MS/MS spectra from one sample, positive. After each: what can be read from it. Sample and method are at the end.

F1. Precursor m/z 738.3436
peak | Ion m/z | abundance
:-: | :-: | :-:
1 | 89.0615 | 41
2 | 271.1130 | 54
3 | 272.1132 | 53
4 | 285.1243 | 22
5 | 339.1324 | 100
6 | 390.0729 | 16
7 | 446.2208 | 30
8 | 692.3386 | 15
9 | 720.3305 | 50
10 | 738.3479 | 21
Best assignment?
Ranked ion formulas (unconfirmed): C33H57NO15P+ 0.59; C38H53NNaO12+ 0.34. If right, neutral C33H56NO15P, [M+H]+. Precursor loses H2O to 720.3305, CH2O2 to 692.3386. RT 3.3 min.

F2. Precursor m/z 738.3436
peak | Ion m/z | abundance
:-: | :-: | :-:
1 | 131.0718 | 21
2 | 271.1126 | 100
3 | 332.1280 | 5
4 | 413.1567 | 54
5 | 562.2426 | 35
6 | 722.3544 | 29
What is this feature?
Ranked ion formulas (unconfirmed): C33H57NO15P+ 0.21. RT 3.3 min.

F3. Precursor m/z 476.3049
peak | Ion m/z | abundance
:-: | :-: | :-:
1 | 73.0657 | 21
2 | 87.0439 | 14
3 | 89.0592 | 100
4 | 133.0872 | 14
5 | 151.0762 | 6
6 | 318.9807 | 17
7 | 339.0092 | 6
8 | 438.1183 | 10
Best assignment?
Likely decaethylene glycol, OCCOCCOCCOCCOCCOCCOCCOCCOCCOCCO (C20H42O11, [M+NH4]+). RT 3.3 min.
Structure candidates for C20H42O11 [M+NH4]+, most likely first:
  decaethylene glycol, OCCOCCOCCOCCOCCOCCOCCOCCOCCOCCO: 0.83
  none of these: 0.17

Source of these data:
Source: Tolypocladium inflatum
MS platform: 6545 Q-TOF LC/MS
Preparation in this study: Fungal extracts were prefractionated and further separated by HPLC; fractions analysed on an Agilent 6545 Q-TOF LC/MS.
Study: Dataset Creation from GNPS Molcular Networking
